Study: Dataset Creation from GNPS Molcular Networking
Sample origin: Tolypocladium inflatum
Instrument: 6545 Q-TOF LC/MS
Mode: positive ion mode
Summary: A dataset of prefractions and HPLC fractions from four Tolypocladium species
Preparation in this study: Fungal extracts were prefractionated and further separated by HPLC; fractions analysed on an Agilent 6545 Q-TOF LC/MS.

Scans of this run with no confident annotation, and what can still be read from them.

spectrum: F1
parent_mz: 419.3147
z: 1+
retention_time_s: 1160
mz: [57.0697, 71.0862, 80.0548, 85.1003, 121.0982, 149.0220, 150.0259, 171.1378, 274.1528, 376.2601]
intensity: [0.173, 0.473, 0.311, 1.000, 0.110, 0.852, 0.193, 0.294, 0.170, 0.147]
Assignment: Likely formula C26H42O4 ([M+H]+, ion C26H43O4+). Likely class: Benzene and substituted derivatives. This scan alone may not settle the call.
Peak formulas, by exact mass: 376.2601 C23H36O4+•; 171.1378 C10H19O2+; 85.1003 C6H13+; 71.0862 C5H11+; 57.0697 C4H9+
Ranked candidates for C26H42O4 [M+H]+: Bis(3,5,5-trimethylhexyl) phthalate, CC(CCOC(=O)c1ccccc1C(=O)OCCC(C)CC(C)(C)C)CC(C)(C)C (0.12); Diisononyl phthalate, CC(C)CCCCCCOC(=O)c1ccccc1C(=O)OCCCCCCC(C)C (0.11); CC(C)CCCCCCCOC(=O)c1ccccc1C(=O)OCCCCCC(C)C (0.03); none of these (0.74)

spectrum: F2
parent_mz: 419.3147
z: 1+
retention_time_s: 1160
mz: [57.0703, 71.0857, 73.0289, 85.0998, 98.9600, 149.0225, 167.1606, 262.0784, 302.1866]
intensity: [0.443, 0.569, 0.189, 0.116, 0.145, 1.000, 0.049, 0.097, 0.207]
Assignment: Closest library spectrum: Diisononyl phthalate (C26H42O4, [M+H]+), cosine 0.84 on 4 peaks; too weak to name it. Ranked ion formulas (unconfirmed): C26H43O4+ (70% of fragment height). The first would be C26H42O4 as [M+H]+. If C26H43O4+: assigned ions: 149.0225 C8H5O3+, 73.0289 C3H5O2+, 71.0857 C5H11+, 57.0703 C4H9+.

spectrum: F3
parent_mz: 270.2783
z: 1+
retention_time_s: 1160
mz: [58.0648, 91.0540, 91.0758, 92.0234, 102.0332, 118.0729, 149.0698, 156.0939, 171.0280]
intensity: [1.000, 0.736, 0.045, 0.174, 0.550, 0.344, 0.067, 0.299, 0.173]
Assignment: Best ion formula, uncertain: C17H36NO+.

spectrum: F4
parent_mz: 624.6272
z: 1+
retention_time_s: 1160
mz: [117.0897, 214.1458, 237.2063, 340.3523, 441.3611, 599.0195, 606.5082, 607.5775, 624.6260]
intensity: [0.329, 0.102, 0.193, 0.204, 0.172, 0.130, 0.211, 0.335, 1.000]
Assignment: Composition C40H82NO3+; not identified further. This scan alone may not settle the call.

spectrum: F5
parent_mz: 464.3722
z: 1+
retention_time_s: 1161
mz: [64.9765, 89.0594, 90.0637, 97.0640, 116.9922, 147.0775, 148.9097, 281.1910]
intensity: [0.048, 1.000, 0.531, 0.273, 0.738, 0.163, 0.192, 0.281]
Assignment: Best ion formula, uncertain: C28H50NO4+. Much of the strong signal is not assigned to this ion.

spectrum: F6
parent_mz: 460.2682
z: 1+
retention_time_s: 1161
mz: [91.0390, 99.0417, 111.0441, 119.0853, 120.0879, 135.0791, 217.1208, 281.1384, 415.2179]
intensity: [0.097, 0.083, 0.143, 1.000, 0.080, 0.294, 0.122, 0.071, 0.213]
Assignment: Best ion formula, uncertain: C26H38NO6+. This scan alone may not settle the call.
Peak formulas, by exact mass: 281.1384 C15H21O5+; 217.1208 C14H17O2+; 119.0853 C9H11+; 111.0441 C6H7O2+; 91.0390 C3H7O3+

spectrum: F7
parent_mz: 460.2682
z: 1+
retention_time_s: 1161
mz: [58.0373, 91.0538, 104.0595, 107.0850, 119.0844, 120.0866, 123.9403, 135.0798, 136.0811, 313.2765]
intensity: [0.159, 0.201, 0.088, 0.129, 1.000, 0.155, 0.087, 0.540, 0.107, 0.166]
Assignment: Best ion formula, uncertain: C26H38NO6+. This scan alone may not settle the call.
Peak formulas, by exact mass: 313.2765 C22H35N+•; 135.0798 C9H11O+; 119.0844 C9H11+; 107.0850 C8H11+; 91.0538 C7H7+

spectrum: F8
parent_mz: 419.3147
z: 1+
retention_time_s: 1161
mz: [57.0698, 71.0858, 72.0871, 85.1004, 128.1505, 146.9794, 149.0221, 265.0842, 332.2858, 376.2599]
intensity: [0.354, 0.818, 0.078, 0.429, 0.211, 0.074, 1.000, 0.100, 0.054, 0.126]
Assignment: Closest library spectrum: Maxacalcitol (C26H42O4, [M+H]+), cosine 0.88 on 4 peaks; too weak to name it. Ranked ion formulas (unconfirmed): C26H43O4+ (62% of fragment height). The first would be C26H42O4 as [M+H]+. If C26H43O4+: assigned ions: 149.0221 C8H5O3+, 85.1004 C6H13+, 71.0858 C5H11+, 57.0698 C4H9+.

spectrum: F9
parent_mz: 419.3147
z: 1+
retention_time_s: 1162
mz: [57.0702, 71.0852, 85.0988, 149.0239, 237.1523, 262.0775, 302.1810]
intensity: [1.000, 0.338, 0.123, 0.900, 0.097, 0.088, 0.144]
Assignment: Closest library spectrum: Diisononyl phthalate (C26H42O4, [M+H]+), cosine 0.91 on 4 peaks; too weak to name it. Ranked ion formulas (unconfirmed): C26H43O4+ (63% of fragment height). The first would be C26H42O4 as [M+H]+. If C26H43O4+: fragments: 149.0239 C8H5O3+, 71.0852 C5H11+, 57.0702 C4H9+.

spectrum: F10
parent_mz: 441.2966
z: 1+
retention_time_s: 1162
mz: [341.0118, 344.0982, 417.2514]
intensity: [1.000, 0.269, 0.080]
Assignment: Best ion formula, uncertain: C26H42NaO4+. This scan alone may not settle the call.

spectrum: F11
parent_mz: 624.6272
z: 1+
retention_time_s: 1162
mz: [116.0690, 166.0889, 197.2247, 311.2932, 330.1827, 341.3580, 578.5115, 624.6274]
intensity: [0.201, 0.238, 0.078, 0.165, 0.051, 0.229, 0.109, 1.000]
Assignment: Composition C40H82NO3+; not identified further. This scan alone may not settle the call.

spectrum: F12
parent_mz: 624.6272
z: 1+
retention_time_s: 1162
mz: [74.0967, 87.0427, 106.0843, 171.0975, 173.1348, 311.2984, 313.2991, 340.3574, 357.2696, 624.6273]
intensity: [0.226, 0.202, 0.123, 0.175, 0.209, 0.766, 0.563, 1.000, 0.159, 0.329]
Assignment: Best ion formula, uncertain: C40H82NO3+.

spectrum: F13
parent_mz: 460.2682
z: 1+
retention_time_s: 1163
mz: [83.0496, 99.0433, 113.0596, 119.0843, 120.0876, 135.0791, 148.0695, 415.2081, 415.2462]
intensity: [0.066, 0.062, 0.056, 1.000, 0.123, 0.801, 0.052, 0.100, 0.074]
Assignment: Best ion formula, uncertain: C26H38NO6+. This scan alone may not settle the call.

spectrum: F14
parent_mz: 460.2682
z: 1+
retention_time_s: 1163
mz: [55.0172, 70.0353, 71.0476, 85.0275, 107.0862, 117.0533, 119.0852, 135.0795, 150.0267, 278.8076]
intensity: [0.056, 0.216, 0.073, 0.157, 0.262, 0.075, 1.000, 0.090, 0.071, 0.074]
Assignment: Best ion formula, uncertain: C26H38NO6+. This scan alone may not settle the call.
Peak formulas, by exact mass: 135.0795 C9H11O+; 119.0852 C9H11+; 107.0862 C8H11+; 85.0275 C4H5O2+; 55.0172 C3H3O+

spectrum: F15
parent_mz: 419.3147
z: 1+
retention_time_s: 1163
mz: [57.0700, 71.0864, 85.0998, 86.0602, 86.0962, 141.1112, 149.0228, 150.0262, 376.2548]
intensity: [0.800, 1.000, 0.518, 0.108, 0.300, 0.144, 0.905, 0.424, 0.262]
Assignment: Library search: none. No confident formula. By mass alone: 86.0962 C5H12N+, 86.0602 C4H8NO+, 71.0864 C5H11+, 57.0700 C4H9+. Possible markers: 86.0962 (leucine or isoleucine immonium).

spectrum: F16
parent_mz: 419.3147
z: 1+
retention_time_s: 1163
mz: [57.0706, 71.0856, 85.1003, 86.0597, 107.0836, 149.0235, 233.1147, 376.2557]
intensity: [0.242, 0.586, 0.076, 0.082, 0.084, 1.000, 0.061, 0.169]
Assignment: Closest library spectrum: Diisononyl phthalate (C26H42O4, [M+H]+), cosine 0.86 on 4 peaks; too weak to name it. No confident formula. By mass alone: 86.0597 C4H8NO+, 85.1003 C6H13+, 71.0856 C5H11+, 57.0706 C4H9+.

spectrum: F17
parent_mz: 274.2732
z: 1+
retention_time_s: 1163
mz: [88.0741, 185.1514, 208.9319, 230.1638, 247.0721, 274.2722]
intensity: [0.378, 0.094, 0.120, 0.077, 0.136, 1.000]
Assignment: Composition C16H36NO2+; not identified further. This scan alone may not settle the call.

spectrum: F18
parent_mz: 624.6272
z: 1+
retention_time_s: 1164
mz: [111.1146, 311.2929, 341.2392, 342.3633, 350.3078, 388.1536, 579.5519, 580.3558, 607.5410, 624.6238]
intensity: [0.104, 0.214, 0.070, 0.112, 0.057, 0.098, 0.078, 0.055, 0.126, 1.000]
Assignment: Composition C40H82NO3+; not identified further. This scan alone may not settle the call.

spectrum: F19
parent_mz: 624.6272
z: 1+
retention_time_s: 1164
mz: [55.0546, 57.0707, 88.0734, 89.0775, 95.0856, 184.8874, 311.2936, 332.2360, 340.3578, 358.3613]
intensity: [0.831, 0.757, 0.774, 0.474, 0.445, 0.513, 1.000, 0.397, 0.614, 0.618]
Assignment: Best ion formula, uncertain: C40H82NO3+.
Peak formulas, by exact mass: 340.3578 C22H46NO+; 311.2936 C20H39O2+; 95.0856 C7H11+; 57.0707 C4H9+; 55.0546 C4H7+
Ranked candidates for C40H81NO3 [M+H]+: 2-[2-hydroxyethyl(octadecyl)amino]ethyl octadecanoate, CCCCCCCCCCCCCCCCCCN(CCO)CCOC(=O)CCCCCCCCCCCCCCCCC (0.38); none of these (0.62)

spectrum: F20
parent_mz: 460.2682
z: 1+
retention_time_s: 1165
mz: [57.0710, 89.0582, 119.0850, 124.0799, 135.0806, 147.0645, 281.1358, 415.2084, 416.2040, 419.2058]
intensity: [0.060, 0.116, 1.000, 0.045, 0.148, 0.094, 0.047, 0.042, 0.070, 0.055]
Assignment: Best ion formula, uncertain: C26H38NO6+. This scan alone may not settle the call.
Peak formulas, by exact mass: 416.2040 C23H30NO6+ (loss of C3H8); 415.2084 C24H31O6+ (loss of C2H7N); 147.0645 C6H11O4+; 135.0806 C9H11O+; 119.0850 C9H11+

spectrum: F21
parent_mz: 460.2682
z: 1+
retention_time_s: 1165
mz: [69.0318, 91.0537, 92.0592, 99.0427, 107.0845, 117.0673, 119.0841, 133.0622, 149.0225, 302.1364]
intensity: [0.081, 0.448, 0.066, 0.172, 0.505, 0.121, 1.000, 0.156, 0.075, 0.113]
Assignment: Best ion formula, uncertain: C26H38NO6+. This scan alone may not settle the call.

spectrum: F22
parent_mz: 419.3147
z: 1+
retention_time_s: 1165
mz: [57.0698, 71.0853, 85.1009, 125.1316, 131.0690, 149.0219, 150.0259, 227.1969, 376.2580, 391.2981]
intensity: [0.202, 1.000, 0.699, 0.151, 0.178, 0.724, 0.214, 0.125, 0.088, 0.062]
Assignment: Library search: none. No confident formula. By mass alone: 125.1316 C9H17+, 85.1009 C6H13+, 71.0853 C5H11+, 57.0698 C4H9+.

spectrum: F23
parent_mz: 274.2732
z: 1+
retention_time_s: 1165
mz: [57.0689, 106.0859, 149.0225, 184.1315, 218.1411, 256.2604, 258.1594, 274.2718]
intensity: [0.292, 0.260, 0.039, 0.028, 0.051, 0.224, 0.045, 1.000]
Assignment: Tentatively Lauryldiethanolamine, CCCCCCCCCCCCN(CCO)CCO or a related isomer (C16H35NO2, [M+H]+).
Peak formulas, by exact mass: 274.2718 C16H36NO2+ precursor; 106.0859 C4H12NO2+; 57.0689 C4H9+
Ranked candidates: Lauryldiethanolamine, CCCCCCCCCCCCN(CCO)CCO as [M+H]+ (0.56); Methyl pentadecanoate, CCCCCCCCCCCCCCC(=O)OC as [M+NH4]+ (0.04); none of these (0.40)

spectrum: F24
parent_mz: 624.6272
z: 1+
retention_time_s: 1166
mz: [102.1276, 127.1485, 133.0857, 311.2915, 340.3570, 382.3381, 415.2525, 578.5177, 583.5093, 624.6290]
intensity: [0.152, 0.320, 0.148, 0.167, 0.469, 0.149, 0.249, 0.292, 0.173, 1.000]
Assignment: Best ion formula, uncertain: C40H82NO3+.

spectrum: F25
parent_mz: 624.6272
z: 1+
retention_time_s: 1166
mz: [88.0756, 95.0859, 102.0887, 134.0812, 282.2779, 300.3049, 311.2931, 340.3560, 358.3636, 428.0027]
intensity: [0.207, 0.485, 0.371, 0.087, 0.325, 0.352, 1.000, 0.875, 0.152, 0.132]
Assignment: Best ion formula, uncertain: C40H82NO3+.
Peak formulas, by exact mass: 340.3560 C22H46NO+; 311.2931 C20H39O2+; 282.2779 C18H36NO+; 134.0812 C5H12NO3+; 95.0859 C7H11+; 88.0756 C4H10NO+
Ranked candidates for C40H81NO3 [M+H]+: 2-[2-hydroxyethyl(octadecyl)amino]ethyl octadecanoate, CCCCCCCCCCCCCCCCCCN(CCO)CCOC(=O)CCCCCCCCCCCCCCCCC (0.37); none of these (0.63)

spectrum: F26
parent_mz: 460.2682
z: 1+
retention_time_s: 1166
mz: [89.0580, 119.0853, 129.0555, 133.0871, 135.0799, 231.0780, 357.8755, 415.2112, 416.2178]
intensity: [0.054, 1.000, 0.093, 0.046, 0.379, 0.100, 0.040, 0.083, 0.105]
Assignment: Best ion formula, uncertain: C26H38NO6+. This scan alone may not settle the call.
Peak formulas, by exact mass: 416.2178 C24H32O6+•; 415.2112 C24H31O6+ (loss of C2H7N); 135.0799 C9H11O+; 129.0555 C6H9O3+; 119.0853 C9H11+

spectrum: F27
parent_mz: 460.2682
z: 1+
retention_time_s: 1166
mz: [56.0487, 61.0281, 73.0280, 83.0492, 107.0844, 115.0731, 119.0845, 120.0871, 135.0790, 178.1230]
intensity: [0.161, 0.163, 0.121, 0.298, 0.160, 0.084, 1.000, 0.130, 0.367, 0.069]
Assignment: Best ion formula, uncertain: C26H38NO6+. This scan alone may not settle the call.
Peak formulas, by exact mass: 178.1230 C11H16NO+; 119.0845 C9H11+; 107.0844 C8H11+; 83.0492 C5H7O+; 73.0280 C3H5O2+; 61.0281 C2H5O2+; 56.0487 C3H6N+

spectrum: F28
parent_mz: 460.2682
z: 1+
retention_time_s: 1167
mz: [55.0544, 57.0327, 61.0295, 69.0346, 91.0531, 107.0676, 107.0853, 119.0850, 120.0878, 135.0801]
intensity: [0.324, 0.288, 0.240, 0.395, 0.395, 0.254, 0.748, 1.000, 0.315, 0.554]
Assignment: Best ion formula, uncertain: C26H38NO6+. This scan alone may not settle the call.
Peak formulas, by exact mass: 135.0801 C9H11O+; 119.0850 C9H11+; 107.0853 C8H11+; 91.0531 C7H7+; 57.0327 C3H5O+; 55.0544 C4H7+

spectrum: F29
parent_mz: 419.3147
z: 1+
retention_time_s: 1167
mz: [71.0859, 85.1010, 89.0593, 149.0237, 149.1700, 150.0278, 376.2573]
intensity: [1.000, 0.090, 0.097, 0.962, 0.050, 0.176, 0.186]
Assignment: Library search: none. Ranked ion formulas (unconfirmed): C26H43O4+ (71% of fragment height). The first would be C26H42O4 as [M+H]+. If C26H43O4+: assigned ions: 149.0237 C8H5O3+, 85.1010 C6H13+, 71.0859 C5H11+.

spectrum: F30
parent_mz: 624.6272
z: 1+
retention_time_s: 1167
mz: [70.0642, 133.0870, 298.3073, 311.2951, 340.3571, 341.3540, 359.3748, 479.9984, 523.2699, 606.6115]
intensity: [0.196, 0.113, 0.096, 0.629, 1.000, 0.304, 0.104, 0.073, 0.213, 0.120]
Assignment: Tentatively 2-[2-hydroxyethyl(octadecyl)amino]ethyl octadecanoate, CCCCCCCCCCCCCCCCCCN(CCO)CCOC(=O)CCCCCCCCCCCCCCCCC or a related isomer (C40H81NO3, [M+H]+). Likely class: Fatty Acyls. This scan alone may not settle the call.
Peak formulas, by exact mass: 340.3571 C22H46NO+; 311.2951 C20H39O2+; 70.0642 C4H8N+
Ranked candidates for C40H81NO3 [M+H]+: 2-[2-hydroxyethyl(octadecyl)amino]ethyl octadecanoate, CCCCCCCCCCCCCCCCCCN(CCO)CCOC(=O)CCCCCCCCCCCCCCCCC (0.65); none of these (0.35)

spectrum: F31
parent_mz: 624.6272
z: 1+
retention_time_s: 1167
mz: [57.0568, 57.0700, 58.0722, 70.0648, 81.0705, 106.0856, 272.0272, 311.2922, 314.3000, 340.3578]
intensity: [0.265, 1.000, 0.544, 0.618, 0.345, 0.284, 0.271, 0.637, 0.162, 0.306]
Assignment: Best ion formula, uncertain: C40H82NO3+.
Peak formulas, by exact mass: 340.3578 C22H46NO+; 311.2922 C20H39O2+; 106.0856 C4H12NO2+; 81.0705 C6H9+; 70.0648 C4H8N+; 57.0700 C4H9+
Ranked candidates for C40H81NO3 [M+H]+: 2-[2-hydroxyethyl(octadecyl)amino]ethyl octadecanoate, CCCCCCCCCCCCCCCCCCN(CCO)CCOC(=O)CCCCCCCCCCCCCCCCC (0.38); none of these (0.62)

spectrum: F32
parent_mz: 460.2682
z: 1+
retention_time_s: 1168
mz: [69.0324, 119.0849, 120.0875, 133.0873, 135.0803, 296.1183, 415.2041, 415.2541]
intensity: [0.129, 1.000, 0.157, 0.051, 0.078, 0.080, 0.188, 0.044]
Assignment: Best ion formula, uncertain: C26H38NO6+. This scan alone may not settle the call.
Peak formulas, by exact mass: 135.0803 C9H11O+; 119.0849 C9H11+; 69.0324 C4H5O+

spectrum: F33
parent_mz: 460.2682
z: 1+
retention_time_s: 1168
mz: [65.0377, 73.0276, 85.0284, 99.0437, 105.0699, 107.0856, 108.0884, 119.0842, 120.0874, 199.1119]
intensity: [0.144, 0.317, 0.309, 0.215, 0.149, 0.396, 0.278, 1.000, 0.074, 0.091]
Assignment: Best ion formula, uncertain: C26H38NO6+. This scan alone may not settle the call.
Peak formulas, by exact mass: 199.1119 C14H15O+; 107.0856 C8H11+; 105.0699 C8H9+; 99.0437 C5H7O2+; 85.0284 C4H5O2+; 73.0276 C3H5O2+; 65.0377 C5H5+

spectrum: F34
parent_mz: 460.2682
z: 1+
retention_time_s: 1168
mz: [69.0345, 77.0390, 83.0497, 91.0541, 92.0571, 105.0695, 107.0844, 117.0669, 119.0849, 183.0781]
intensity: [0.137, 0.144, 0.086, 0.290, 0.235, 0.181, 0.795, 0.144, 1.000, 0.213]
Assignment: Best ion formula, uncertain: C26H38NO6+. This scan alone may not settle the call.
Peak formulas, by exact mass: 119.0849 C9H11+; 107.0844 C8H11+; 105.0695 C8H9+; 91.0541 C7H7+; 83.0497 C5H7O+; 77.0390 C6H5+
